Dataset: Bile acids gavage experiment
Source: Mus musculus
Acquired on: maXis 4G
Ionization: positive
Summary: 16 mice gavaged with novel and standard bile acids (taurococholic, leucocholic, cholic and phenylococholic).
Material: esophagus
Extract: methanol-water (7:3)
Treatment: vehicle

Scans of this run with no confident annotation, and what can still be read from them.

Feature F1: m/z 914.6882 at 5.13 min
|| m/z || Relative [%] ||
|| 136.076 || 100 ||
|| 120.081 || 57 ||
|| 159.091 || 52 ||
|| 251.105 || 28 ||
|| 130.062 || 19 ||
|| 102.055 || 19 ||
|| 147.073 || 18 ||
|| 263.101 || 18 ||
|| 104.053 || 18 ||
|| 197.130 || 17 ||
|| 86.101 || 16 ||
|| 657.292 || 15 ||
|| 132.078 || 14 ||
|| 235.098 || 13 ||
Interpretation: By mass alone: 120.081 C8H10N+, 102.055 C4H8NO2+. Formula: undetermined. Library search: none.

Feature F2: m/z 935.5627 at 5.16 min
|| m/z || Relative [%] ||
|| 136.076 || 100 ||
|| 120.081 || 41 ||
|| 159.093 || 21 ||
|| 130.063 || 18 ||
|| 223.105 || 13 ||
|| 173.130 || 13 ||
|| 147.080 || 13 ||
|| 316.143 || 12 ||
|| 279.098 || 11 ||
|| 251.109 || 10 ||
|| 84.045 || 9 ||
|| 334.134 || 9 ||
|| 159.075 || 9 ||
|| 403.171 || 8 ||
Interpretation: By mass alone: 120.081 C8H10N+, 84.045 C4H6NO+. Formula: undetermined. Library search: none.

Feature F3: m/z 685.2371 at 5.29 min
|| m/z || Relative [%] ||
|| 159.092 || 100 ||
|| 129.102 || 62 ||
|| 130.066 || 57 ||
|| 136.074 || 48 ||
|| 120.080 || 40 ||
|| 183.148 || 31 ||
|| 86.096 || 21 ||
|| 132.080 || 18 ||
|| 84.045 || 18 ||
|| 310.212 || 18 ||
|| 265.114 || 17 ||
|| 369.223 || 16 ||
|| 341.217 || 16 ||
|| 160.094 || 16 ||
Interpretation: By mass alone: 130.066 C9H8N+, 86.096 C5H12N+, 84.045 C4H6NO+. Candidate ion formulas, none certain: C25H41N4O18+ (score 0.32, explains 92%). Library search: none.
